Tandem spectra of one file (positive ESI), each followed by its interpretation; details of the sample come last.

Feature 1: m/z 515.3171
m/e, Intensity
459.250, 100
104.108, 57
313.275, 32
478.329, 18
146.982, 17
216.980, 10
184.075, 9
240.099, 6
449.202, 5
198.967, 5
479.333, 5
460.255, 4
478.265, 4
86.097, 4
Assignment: Mass differences fit C4H8 to 459.250. By mass alone: 104.108 C5H14NO+. No formula scored well. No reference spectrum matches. Eluted at 393 s.

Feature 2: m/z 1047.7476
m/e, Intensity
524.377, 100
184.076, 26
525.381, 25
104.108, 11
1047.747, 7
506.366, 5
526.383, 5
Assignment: The ion is C52H109N2O14P2+. Much of the strong signal is not assigned to this ion. Eluted at 436 s.

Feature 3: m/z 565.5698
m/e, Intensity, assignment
282.281, 100, C18H36NO+
310.312, 85, C20H40NO+
311.315, 20, 
283.283, 19, 
299.307, 17, C18H39N2O+
281.297, 15, C18H37N2+
309.329, 13, C20H41N2+
327.340, 12, C20H43N2O+
300.309, 4, 
328.341, 3, 
312.322, 3, 
565.567, 2, precursor
284.289, 2, 
Assignment: Likely N-[2-(hexadecanoylamino)ethyl]octadecanamide, CCCCCCCCCCCCCCCCCC(=O)NCCNC(=O)CCCCCCCCCCCCCCC or a close isomer (C36H72N2O2, [M+H]+). Class: Fatty Acyls. Confidence 0.73. Eluted at 564 s.
Chance of each structure for C36H72N2O2 [M+H]+: N-[2-(hexadecanoylamino)ethyl]octadecanamide, CCCCCCCCCCCCCCCCCC(=O)NCCNC(=O)CCCCCCCCCCCCCCC (0.73) | something else (0.27)

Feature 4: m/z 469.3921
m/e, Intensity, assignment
415.361, 100, C28H47O2+ loss of 3 H2O
291.232, 79, 
135.118, 43, C10H15+
161.135, 36, 
416.361, 34, 
189.163, 28, C14H21+
433.369, 25, C28H49O3+ loss of 2 H2O
147.117, 25, C11H15+
205.195, 25, C15H25+
121.103, 24, C9H13+
175.149, 23, C13H19+
191.180, 22, C14H23+
187.153, 20, 
105.071, 20, C8H9+
Assignment: Best ion formula, uncertain: C28H53O5+. This scan alone may not settle the call. Confidence 0.67. Eluted at 495 s.

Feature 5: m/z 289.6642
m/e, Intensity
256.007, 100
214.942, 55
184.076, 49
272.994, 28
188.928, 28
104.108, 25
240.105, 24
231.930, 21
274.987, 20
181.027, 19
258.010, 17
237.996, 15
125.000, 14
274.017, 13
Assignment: No formula scored well. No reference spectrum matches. Eluted at 403 s.

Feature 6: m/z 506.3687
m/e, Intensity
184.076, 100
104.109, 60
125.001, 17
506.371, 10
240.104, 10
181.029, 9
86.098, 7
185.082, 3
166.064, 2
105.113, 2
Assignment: By mass alone: 104.109 C5H14NO+, 86.098 C5H12N+. No formula scored well. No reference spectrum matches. Eluted at 415 s.

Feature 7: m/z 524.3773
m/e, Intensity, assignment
184.075, 100, 
104.108, 17, C5H14NO+
524.377, 13, 
185.079, 6, 
125.001, 5, C2H6O4P+
506.366, 4, 
341.309, 4, 
258.114, 3, 
86.098, 2, 
Assignment: The ion is C26H55NO7P+. This scan alone may not settle the call. Confidence 0.97. Eluted at 434 s.

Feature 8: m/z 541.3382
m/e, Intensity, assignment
485.270, 100, C26H37N4O5+ loss of C4H8
104.108, 48, C5H14NO+
339.295, 25, 
184.076, 21, C12H10NO+
146.985, 19, 
504.351, 14, 
475.222, 11, 
486.276, 8, 
216.982, 7, 
240.103, 6, C15H14NO2+
340.295, 5, C19H38N3O2+
86.098, 4, 
339.227, 4, 
228.987, 3, 
Assignment: Best ion formula, uncertain: C30H45N4O5+. This spectrum alone may not be enough to confirm it. Confidence 0.51. Eluted at 404 s.

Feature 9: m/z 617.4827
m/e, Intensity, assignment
617.480, 100, precursor
337.236, 44, 
339.254, 15, 
615.471, 9, 
264.271, 8, 
338.235, 7, 
540.003, 6, 
184.071, 5, 
177.111, 5, 
138.057, 5, 
335.222, 4, 
191.126, 4, C9H19O4+
433.285, 4, 
331.955, 3, 
Assignment: Best ion formula, uncertain: C36H66NaO6+. This scan alone may not settle the call. Confidence 0.63. Eluted at 534 s.

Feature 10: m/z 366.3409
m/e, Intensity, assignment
307.266, 100, C20H35O2+ loss of C3H9N
308.270, 17, 
95.086, 13, C7H11+
109.104, 12, 
366.342, 9, 
123.118, 6, C9H15+
99.046, 4, 
137.135, 3, 
133.102, 3, 
93.071, 3, 
107.084, 3, 
121.103, 3, 
81.072, 2, 
155.104, 2, 
Assignment: C23H44NO2+; most likely C23H44NO2 as [M]+. No structure assigned. This scan alone may not settle the call. Confidence 0.71. Eluted at 402 s.

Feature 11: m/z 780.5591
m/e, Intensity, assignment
184.075, 100, 
146.983, 67, C4H4O4P+
597.492, 35, 
780.561, 27, precursor
721.485, 24, C41H70O8P+ loss of C3H9N
599.507, 18, C39H67O4+ loss of C5H12NO4P
575.509, 16, 
598.494, 14, 
723.499, 12, C41H72O8P+ loss of C3H7N
722.488, 11, 
577.527, 10, C34H74O4P+
576.514, 8, 
724.508, 5, 
600.514, 5, 
Assignment: Tentatively the lipid PC 36:5 (C44H78NO8P, [M+H]+). Confidence 0.58. Eluted at 453 s.

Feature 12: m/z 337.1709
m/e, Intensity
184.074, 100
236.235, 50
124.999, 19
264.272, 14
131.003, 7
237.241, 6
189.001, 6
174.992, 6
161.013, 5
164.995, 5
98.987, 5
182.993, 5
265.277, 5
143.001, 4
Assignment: Likely metal adduct ion. This scan alone may not settle the call. Confidence 0.52. Eluted at 475 s.

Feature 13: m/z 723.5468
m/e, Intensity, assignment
540.481, 100, 
664.476, 50, 
184.075, 48, 
133.088, 48, 
541.481, 46, 
542.493, 32, 
723.545, 32, precursor
146.983, 30, 
665.475, 26, 
666.489, 24, C36H70NNaO6P+ loss of C3H7N
147.102, 18, C7H15O3+
177.115, 17, 
191.130, 11, 
185.079, 8, 
Assignment: Probably SM 34:2;O2, C39H77N2O6P, as [M+Na]+. This scan alone may not settle the call. Confidence 0.82. Eluted at 501 s.

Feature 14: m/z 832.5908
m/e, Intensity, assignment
184.075, 100, 
649.521, 13, 
146.983, 11, 
773.514, 7, C43H75NaO8P+ loss of C3H9N
650.526, 6, 
832.588, 6, precursor
185.079, 5, 
774.523, 2, 
Assignment: Best ion formula, uncertain: C46H84NNaO8P+. Confidence 0.61. Eluted at 475 s.

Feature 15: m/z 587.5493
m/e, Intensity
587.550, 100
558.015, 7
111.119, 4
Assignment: The ion is C36H72N2NaO2+. This ion alone may not settle the call. Eluted at 591 s.

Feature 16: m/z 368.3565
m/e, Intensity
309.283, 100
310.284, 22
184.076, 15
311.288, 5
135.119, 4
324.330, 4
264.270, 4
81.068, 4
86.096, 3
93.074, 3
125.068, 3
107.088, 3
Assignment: C23H46NO2+; most likely C23H46NO2 as [M]+. No structure assigned. Much of the strong signal is not assigned to this ion. Eluted at 426 s.

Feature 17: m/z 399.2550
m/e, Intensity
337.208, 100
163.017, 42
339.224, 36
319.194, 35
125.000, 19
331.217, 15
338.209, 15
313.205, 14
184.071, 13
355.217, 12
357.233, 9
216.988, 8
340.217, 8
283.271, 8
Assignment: Best ion formula, uncertain: C18H40O7P+. This scan alone may not settle the call. Much of the strong signal is not assigned to this ion. Eluted at 400 s.

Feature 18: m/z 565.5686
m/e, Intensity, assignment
310.311, 100, C20H40NO+
282.280, 95, C18H36NO+
311.319, 38, 
283.279, 23, 
299.312, 20, 
312.324, 16, 
327.332, 15, 
309.338, 14, 
281.294, 14, C18H37N2+
309.317, 8, C21H41O+
284.295, 7, C18H38NO+
173.135, 7, 
328.345, 6, 
279.225, 5, 
Assignment: Likely N-[2-(hexadecanoylamino)ethyl]octadecanamide, CCCCCCCCCCCCCCCCCC(=O)NCCNC(=O)CCCCCCCCCCCCCCC or a close isomer (C36H72N2O2, [M+H]+). Confidence 0.70. Eluted at 596 s.
Chance of each structure for C36H72N2O2 [M+H]+: N-[2-(hexadecanoylamino)ethyl]octadecanamide, CCCCCCCCCCCCCCCCCC(=O)NCCNC(=O)CCCCCCCCCCCCCCC (0.70) | something else (0.30)

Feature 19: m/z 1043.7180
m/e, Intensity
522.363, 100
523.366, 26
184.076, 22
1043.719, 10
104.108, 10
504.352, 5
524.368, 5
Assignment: The ion is C52H105N2O14P2+. Much of the strong signal is not assigned to this ion. Eluted at 404 s.

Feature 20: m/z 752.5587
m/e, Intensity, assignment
184.074, 100, 
133.085, 21, 
361.276, 18, C23H37O3+
191.127, 8, C9H19O4+
177.113, 8, 
147.103, 6, C7H15O3+
362.283, 6, 
89.060, 6, 
205.145, 5, C10H21O4+
129.091, 4, C7H13O2+
185.079, 4, 
307.301, 4, 
203.176, 4, 
135.117, 4, 
Assignment: Best ion formula, uncertain: C43H79NO7P+. Confidence 0.54. Eluted at 520 s.

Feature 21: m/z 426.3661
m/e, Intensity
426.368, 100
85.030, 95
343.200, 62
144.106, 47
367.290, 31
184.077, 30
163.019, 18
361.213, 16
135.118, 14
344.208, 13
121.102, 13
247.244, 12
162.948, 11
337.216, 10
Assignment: Mass differences fit C3H9N to 367.290. By mass alone: 135.118 C10H15+, 121.102 C9H13+. No formula scored well. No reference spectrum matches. Eluted at 411 s.

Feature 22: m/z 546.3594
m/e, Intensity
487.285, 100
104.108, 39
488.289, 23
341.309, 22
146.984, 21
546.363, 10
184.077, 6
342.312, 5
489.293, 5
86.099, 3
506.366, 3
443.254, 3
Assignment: Tentatively the lipid LPC 18:0 (C26H54NO7P, [M+Na]+). Eluted at 434 s.

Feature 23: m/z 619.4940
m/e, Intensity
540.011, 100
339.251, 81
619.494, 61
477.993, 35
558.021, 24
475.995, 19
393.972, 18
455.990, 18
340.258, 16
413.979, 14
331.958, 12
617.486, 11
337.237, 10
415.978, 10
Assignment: Best ion formula, uncertain: C36H68NaO6+. This ion alone may not settle the call. Much of the strong signal is not assigned to this ion. Eluted at 549 s.

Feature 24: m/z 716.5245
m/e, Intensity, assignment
184.075, 100, 
577.519, 27, C37H69O4+ loss of C2H6NO4P
575.506, 23, C37H67O4+ loss of C2H8NO4P
576.507, 10, 
578.526, 9, 
264.270, 8, C18H34N+
282.282, 5, C18H36NO+
133.085, 5, 
265.268, 4, 
109.105, 4, 
265.251, 3, 
147.109, 3, 
213.109, 3, 
257.131, 3, 
Assignment: Best ion formula, uncertain: C39H75NO8P+. This scan alone may not settle the call. Confidence 0.89. Eluted at 594 s.

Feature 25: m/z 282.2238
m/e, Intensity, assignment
134.097, 100, C9H12N+ loss of C11H16
282.224, 56, precursor
211.135, 19, 
135.104, 11, 
210.129, 9, C15H16N+ loss of C5H12
228.895, 7, 
233.904, 6, 
109.102, 5, C8H13+ loss of C12H15N
93.057, 5, 
253.073, 4, 
107.071, 4, 
Assignment: Tentatively N-phenyl-4-(2,4,4-trimethylpentan-2-yl)aniline, CC(C)(C)CC(C)(C)c1ccc(Nc2ccccc2)cc1 (C20H27N, [M+H]+). Confidence 0.56. Eluted at 488 s.
Chance of each structure for C20H27N [M+H]+: N-phenyl-4-(2,4,4-trimethylpentan-2-yl)aniline, CC(C)(C)CC(C)(C)c1ccc(Nc2ccccc2)cc1 (0.56) | DBDPA, CC(C)(C)c1ccc(Nc2ccc(C(C)(C)C)cc2)cc1 (0.10) | 4-(2-methylheptan-2-yl)-N-phenylaniline, CCCCCC(C)(C)c1ccc(Nc2ccccc2)cc1 (0.06) | something else (0.28)

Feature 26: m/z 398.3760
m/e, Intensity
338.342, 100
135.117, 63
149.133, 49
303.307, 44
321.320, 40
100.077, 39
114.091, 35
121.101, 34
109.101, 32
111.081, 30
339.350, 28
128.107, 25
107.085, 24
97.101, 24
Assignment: By mass alone: 149.133 C11H17+, 97.101 C7H13+. Ranked ion formulas (unconfirmed): C23H48N3O2+, score 0.14. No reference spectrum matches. Eluted at 547 s.

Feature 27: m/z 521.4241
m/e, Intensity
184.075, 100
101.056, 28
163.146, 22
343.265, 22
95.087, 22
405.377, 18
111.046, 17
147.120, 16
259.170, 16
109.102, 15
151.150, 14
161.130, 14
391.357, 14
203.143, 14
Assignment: By mass alone: 151.150 C11H19+, 111.046 C6H7O2+, 109.102 C8H13+, 95.087 C7H11+. No formula scored well. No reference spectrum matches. Eluted at 494 s.

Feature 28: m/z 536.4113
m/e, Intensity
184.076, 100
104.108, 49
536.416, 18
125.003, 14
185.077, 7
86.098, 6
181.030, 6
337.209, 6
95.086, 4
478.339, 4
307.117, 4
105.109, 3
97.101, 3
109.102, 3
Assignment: The ion is C28H59NO6P+. Eluted at 459 s.

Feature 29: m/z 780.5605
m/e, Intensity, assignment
184.075, 100, 
146.983, 30, 
597.493, 21, 
780.564, 12, 
721.483, 11, C39H71NaO8P+ loss of C3H9N
598.496, 8, 
575.508, 7, C37H67O4+
599.505, 7, 
723.500, 6, C39H73NaO8P+ loss of C3H7N
722.495, 6, 
577.523, 5, C37H69O4+
576.515, 4, 
185.079, 3, 
600.514, 3, 
Assignment: Best ion formula, uncertain: C42H80NNaO8P+. Class: Glycerophospholipids. Confidence 0.62. Eluted at 423 s.

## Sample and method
Sample origin: Homo sapiens
Acquired on: maXis
Material: plasma
Dataset: S aureus infection biomarkers
